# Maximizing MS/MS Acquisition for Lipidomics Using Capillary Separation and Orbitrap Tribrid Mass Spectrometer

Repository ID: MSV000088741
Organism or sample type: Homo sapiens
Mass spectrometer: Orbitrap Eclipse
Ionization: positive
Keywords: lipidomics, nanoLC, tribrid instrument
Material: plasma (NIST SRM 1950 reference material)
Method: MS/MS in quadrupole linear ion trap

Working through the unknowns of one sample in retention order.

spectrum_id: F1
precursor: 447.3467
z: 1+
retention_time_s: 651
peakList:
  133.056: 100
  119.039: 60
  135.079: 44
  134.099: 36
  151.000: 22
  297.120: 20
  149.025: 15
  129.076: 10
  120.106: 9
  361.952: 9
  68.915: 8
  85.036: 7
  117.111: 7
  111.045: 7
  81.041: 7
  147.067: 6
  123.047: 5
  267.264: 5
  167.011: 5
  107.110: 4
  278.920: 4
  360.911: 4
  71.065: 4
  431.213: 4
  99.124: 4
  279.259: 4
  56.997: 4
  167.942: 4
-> Ion formula probably C28H47O4+. This scan alone may not settle the call. Some main peaks are unassigned, so the spectrum may be mixed.

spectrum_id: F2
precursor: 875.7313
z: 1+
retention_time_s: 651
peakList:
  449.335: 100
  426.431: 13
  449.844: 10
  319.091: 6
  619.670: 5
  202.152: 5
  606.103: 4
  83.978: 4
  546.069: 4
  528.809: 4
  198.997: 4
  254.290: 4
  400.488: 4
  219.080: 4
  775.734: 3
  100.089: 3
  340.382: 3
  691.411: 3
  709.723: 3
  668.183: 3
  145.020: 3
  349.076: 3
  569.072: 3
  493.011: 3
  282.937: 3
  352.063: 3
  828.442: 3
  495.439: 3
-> Ion formula probably C52H100NaO8+. This ion alone may not settle the call.

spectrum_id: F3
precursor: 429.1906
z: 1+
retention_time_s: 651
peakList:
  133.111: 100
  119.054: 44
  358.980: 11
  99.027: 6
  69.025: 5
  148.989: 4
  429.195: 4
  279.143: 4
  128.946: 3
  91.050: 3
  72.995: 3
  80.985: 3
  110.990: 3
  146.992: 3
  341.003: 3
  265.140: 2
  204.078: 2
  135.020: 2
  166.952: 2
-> Ion formula probably C24H29O7+. This ion alone may not settle the call. Some main peaks are unassigned, so the spectrum may be mixed.

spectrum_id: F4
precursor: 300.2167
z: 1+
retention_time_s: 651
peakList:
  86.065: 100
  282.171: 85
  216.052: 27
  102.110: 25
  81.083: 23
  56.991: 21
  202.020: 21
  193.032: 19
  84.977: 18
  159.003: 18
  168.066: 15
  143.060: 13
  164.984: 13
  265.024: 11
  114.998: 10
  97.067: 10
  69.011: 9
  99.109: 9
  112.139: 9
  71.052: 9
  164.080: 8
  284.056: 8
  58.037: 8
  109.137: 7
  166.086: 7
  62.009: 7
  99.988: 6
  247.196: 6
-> Ion formula probably C16H30NO4+. This scan alone may not settle the call. Some main peaks are unassigned, so the spectrum may be mixed.

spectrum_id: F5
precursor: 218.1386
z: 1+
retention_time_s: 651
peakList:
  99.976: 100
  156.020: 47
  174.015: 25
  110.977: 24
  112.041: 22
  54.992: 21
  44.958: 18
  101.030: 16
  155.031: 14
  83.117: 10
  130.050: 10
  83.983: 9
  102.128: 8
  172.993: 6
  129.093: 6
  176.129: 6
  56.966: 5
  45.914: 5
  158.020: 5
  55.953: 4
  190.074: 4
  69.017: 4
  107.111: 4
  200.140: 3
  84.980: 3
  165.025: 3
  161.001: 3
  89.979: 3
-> Ion formula probably C10H20NO4+. Some main peaks are unassigned, so the spectrum may be mixed.

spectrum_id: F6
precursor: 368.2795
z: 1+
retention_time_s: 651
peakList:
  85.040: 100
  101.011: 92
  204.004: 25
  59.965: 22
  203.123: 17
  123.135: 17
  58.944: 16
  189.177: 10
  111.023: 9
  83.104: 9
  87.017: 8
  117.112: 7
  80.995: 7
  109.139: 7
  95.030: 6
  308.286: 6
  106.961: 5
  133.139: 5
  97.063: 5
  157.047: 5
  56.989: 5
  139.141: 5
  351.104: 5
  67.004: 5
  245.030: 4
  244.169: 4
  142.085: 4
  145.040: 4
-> Ion formula probably C21H38NO4+.

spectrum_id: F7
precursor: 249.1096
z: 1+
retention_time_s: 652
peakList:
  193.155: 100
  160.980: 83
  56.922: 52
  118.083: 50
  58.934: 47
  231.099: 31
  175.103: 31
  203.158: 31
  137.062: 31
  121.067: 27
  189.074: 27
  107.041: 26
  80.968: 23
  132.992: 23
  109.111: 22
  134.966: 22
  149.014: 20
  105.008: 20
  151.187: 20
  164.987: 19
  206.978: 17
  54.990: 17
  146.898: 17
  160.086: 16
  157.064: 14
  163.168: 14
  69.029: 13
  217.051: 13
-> The ion is C12H18NaO4+. This ion alone may not settle the call. Some main peaks are unassigned, so the spectrum may be mixed.

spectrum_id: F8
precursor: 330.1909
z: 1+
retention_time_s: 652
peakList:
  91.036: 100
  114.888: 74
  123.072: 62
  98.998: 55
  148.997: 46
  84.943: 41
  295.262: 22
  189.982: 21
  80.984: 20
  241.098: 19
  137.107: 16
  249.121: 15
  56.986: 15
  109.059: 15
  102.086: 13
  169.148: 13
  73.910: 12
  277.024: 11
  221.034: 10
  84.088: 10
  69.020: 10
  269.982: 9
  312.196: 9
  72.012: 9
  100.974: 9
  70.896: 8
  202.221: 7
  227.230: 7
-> No annotation.

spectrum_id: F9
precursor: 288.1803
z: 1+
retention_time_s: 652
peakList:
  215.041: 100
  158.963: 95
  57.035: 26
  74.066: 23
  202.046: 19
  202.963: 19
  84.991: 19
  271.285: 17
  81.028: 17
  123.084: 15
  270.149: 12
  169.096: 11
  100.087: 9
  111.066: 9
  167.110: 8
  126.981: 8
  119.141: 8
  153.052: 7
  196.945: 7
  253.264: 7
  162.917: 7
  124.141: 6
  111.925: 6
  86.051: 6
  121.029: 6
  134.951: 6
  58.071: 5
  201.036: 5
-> Unknown.

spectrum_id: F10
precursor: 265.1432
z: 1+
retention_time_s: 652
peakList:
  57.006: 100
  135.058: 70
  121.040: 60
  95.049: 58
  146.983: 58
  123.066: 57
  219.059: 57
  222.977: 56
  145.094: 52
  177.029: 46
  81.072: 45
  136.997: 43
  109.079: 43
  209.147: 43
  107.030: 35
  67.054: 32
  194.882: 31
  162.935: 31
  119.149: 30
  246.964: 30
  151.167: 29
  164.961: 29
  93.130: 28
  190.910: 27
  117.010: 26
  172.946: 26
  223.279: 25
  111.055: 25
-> Ion formula probably C15H21O4+.

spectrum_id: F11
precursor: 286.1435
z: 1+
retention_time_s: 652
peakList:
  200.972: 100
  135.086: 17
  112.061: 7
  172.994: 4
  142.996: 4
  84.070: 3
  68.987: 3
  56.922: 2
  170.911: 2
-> The ion is C17H20NO3+. This scan alone may not settle the call. Some main peaks are unassigned, so the spectrum may be mixed.

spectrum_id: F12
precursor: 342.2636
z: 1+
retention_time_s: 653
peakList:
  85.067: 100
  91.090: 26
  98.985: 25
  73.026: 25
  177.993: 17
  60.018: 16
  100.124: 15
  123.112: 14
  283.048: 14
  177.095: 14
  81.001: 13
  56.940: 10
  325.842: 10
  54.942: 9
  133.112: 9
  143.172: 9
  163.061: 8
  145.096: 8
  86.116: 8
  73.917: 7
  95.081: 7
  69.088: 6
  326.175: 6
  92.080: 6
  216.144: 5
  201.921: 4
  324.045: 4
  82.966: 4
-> The ion is C19H36NO4+. This scan alone may not settle the call. Some main peaks are unassigned, so the spectrum may be mixed.

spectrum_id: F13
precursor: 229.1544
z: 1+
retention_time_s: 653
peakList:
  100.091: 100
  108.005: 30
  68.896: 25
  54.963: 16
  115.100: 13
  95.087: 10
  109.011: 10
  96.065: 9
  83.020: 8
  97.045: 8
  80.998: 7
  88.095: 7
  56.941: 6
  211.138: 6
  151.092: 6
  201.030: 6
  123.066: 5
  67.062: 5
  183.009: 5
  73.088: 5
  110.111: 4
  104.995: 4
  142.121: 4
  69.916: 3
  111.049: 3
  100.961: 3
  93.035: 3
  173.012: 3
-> Ion formula probably C11H21N2O3+. This scan alone may not settle the call. Some main peaks are unassigned, so the spectrum may be mixed.

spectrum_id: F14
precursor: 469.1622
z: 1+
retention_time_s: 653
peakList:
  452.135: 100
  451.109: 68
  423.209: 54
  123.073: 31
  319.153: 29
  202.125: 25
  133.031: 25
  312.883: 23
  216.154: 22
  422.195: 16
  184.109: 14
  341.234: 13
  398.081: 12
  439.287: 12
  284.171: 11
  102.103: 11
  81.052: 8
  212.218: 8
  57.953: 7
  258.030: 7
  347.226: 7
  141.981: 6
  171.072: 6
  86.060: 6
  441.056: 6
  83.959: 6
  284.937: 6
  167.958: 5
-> Precursor loses NH3 to 452.135.

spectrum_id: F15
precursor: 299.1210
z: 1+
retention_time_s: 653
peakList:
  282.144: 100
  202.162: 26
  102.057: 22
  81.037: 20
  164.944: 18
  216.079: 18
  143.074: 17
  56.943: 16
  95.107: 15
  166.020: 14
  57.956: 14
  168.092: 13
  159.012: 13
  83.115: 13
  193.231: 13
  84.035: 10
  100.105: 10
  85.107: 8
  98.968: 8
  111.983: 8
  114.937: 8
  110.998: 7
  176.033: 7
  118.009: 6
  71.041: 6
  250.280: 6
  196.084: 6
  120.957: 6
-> The ion is C17H19N2OS+. This scan alone may not settle the call. Some main peaks are unassigned, so the spectrum may be mixed.

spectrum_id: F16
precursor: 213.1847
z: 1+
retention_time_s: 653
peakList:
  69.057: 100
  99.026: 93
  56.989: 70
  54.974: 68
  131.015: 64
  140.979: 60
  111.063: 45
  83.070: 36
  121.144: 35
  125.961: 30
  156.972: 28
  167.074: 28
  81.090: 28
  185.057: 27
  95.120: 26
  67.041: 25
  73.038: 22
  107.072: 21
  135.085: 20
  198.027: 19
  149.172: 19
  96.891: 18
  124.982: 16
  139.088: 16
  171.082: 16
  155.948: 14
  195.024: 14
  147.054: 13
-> Ion formula probably C13H25O2+. Some main peaks are unassigned, so the spectrum may be mixed.

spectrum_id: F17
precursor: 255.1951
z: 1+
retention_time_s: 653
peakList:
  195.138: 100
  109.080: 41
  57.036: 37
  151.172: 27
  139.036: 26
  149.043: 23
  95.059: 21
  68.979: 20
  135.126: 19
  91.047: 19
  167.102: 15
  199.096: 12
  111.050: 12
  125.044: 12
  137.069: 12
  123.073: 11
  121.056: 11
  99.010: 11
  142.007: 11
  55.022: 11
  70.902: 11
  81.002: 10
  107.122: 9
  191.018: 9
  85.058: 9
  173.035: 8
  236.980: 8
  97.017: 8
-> Ion formula probably C15H27O3+. Some main peaks are unassigned, so the spectrum may be mixed.

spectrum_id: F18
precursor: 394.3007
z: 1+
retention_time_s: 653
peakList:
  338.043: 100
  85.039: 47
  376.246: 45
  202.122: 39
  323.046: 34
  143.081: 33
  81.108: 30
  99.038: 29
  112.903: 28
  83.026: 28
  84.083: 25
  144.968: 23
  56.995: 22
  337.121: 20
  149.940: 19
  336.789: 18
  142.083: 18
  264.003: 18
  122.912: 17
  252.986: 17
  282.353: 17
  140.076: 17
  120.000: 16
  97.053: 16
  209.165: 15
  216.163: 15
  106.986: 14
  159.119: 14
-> Unknown.

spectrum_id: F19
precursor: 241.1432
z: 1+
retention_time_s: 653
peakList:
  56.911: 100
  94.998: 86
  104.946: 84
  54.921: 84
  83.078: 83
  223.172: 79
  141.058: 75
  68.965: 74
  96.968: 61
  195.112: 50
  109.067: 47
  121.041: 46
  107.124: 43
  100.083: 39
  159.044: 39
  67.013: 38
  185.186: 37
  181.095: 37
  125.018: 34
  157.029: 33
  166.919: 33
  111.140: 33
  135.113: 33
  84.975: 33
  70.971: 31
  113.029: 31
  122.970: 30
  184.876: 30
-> Unassigned.
